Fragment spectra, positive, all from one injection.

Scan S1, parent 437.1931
85.1018,0.04 (C6H13+);86.1050,0.01;91.0546,0.02 (C7H7+);100.8647,0.01;132.1018,0.03 (C6H14NO2+);133.1044,0.01;149.0235,0.12 (C8H5O3+);150.0265,0.05;303.1201,0.01 (C12H19N2O7+);428.0516,0.01;432.3343,0.01;437.1931,1.00 (precursor)
Which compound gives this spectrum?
Ion formula probably C21H29N2O8+. A better scan would help confirm this. Confidence 0.52. Retention 6.3 min.
Possible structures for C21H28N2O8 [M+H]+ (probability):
Deisovalerylblastmycin, CCCCC1C(=O)OC(C)C(NC(=O)c2cccc(NC=O)c2O)C(=O)OC(C)C1O, p=0.22
not listed, p=0.78

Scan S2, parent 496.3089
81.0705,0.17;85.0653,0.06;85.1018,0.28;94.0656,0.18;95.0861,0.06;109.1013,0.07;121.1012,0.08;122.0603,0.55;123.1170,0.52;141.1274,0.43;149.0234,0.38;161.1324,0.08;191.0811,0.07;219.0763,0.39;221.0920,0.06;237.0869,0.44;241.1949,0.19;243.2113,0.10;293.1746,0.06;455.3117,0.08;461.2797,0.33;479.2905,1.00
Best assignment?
Small ions: 161.1324 C12H17+, 141.1274 C9H17O+, 123.1170 C9H15+, 122.0603 C7H8NO+, 121.1012 C9H13+, 109.1013 C8H13+, 95.0861 C7H11+, 94.0656 C6H8N+, 85.1018 C6H13+, 85.0653 C5H9O+, 81.0705 C6H9+. Retention 6.9 min.

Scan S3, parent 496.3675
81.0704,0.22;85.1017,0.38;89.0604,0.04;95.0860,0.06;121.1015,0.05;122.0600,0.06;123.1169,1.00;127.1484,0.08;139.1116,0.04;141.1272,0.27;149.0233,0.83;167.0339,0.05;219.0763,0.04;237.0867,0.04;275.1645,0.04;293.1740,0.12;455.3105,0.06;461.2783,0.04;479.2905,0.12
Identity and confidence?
Small ions: 127.1484 C9H19+, 123.1169 C9H15+, 122.0600 C7H8NO+, 95.0860 C7H11+, 85.1017 C6H13+, 81.0704 C6H9+. Retention 6.9 min.

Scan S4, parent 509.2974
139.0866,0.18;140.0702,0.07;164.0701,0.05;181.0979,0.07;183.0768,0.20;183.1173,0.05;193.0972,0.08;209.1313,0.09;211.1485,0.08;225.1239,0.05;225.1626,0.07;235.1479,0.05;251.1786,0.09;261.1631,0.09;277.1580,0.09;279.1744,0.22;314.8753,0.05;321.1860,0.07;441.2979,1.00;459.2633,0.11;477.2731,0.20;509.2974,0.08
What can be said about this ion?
Candidate ion formulas, none certain: C25H41N4O7+ (84% of fragment height). Small ions: 139.0866 C7H11N2O+. Retention 6.7 min.

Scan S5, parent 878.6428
87.0446,0.15 (C4H7O2+);89.0602,1.00 (C4H9O2+);117.0912,0.03;133.0860,0.59 (C6H13O3+);150.0798,0.04;177.1124,0.16 (C8H17O4+);274.2359,0.04;435.0409,0.04;503.9420,0.05;653.5602,0.04
Identity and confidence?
Ion formula probably C43H92NO16+. Confidence 0.62. Retention 7.0 min.
Possible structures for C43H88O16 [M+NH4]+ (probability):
CCCCCCCCCCCCCOCCOCCOCCOCCOCCOCCOCCOCCOCCOCCOCCOCCOCCOCCOCCO, p=0.34
not listed, p=0.66

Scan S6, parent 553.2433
190.0470,0.04;481.2443,0.07;499.2575,0.43;517.2669,1.00 (C29H38N2NaO5+ loss of HCl);553.2454,0.20 (precursor)
Which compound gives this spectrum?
C29H39ClN2NaO5+; most likely C29H39ClN2O5 as [M+Na]+. No structure assigned. Another ion of the same compound would help confirm this. Confidence 0.86. Retention 6.6 min.

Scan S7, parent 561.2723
122.0601,0.23 (C7H8NO+);139.0865,0.58 (C7H11N2O+);140.0707,0.19 (C7H10NO2+);164.0704,0.39 (C9H10NO2+);181.0974,0.36 (C9H13N2O2+);183.0764,0.74 (C8H11N2O3+);193.0973,0.39 (C10H13N2O2+);194.0812,0.20 (C10H12NO3+);209.1325,0.61 (C16H17+);249.1633,0.31 (C19H21+);251.1433,0.21 (C18H19O+);266.9582,0.19;277.1585,1.00 (C20H21O+);319.1684,0.18;439.2387,0.21;449.2422,0.27;457.2478,0.26;475.2591,0.76;493.2723,0.20 (C28H42ClO5+ loss of C2N2O);529.2465,0.19 (C29H38ClN2O5+ loss of CH4O);543.2622,0.20 (C30H40ClN2O5+ loss of H2O);561.2726,0.35 (precursor)
Annotation?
C30H42ClN2O6+; most likely C30H41ClN2O6 as [M+H]+. No structure assigned. Another ion of the same compound would help confirm this. Confidence 0.83. Retention 6.5 min.

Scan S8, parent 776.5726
85.1013,0.03;87.0445,0.13 (C4H7O2+);89.0602,1.00 (C4H9O2+);105.0701,0.03;131.0703,0.04 (C6H11O3+);133.0859,0.70 (C6H13O3+);177.1120,0.20 (C8H17O4+);591.3536,0.05;776.5610,0.05
Identity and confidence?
Ion formula probably C38H82NO14+. Confidence 0.50. Retention 6.9 min.
Possible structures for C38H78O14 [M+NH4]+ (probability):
CCCCCCCCCCCCOCCOCCOCCOCCOCCOCCOCCOCCOCCOCCOCCOCCOCCO, p=0.42
not listed, p=0.58

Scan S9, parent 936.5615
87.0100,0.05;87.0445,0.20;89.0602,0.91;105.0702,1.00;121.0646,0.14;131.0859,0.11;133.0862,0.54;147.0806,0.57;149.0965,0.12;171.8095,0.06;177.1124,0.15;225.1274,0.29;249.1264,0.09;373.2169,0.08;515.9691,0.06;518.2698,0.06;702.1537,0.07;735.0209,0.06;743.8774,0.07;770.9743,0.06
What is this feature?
Small ions: 149.0965 C10H13O+, 133.0862 C6H13O3+, 131.0859 C10H11+, 121.0646 C8H9O+, 105.0702 C8H9+, 89.0602 C4H9O2+, 87.0445 C4H7O2+. Often a marker: 133.0862 (polyethylene glycol unit), 89.0602 (polyethylene glycol unit); isomers are possible. Retention 6.7 min.

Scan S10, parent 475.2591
75.9997,0.06;94.0656,0.30 (C6H8N+);96.0809,0.06 (C6H10N+);122.0602,1.00 (C7H8NO+);140.0710,0.07 (C7H10NO2+);209.1325,0.05 (C16H17+);219.0765,0.08 (C11H11N2O3+);237.1634,0.14 (C18H21+);238.1707,0.07;429.2516,0.11;457.2492,0.61 (C29H33N2O3+ loss of H2O);475.2578,0.95 (precursor)
Annotation?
Ion formula probably C29H35N2O4+. Confidence 0.85. Retention 6.2 min.
Possible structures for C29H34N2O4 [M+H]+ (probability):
COC12CC(C1C(C)(O)c1ccccn1)C1C3Cc4ccc(O)c5c4C1(CCN3CC1CC1)C2O5, p=0.42
COC12CC(C1C(C)(O)c1ccncc1)C1C3Cc4ccc(O)c5c4C1(CCN3CC1CC1)C2O5, p=0.05
CCCCCC(CC(=O)Nc1cc(C(=O)OC)ccc1-c1ccc(C)cc1)c1cccnc1OC, p=0.03
not listed, p=0.50

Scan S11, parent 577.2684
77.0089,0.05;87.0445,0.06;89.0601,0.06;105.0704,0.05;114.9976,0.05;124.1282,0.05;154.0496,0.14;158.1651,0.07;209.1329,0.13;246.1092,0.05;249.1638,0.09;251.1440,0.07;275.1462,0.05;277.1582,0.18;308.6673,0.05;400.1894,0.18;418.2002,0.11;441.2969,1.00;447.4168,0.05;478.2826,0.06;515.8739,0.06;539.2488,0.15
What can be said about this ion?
Small ions: 158.1651 C8H20N3+, 105.0704 C8H9+, 89.0601 C4H9O2+, 87.0445 C4H7O2+. Retention 6.5 min.

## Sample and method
Organisms in the study include: Streptomyces, Micromonospora, Actinomadura, Verrucosispora
Acquired on: Q Exactive
This injection: strain: PTE-067; method: Q Exactive, C18, positive mode; time: 7 days; material: bacterial culture crude extract; medium: medium A1; extract: ethyl acetate
Data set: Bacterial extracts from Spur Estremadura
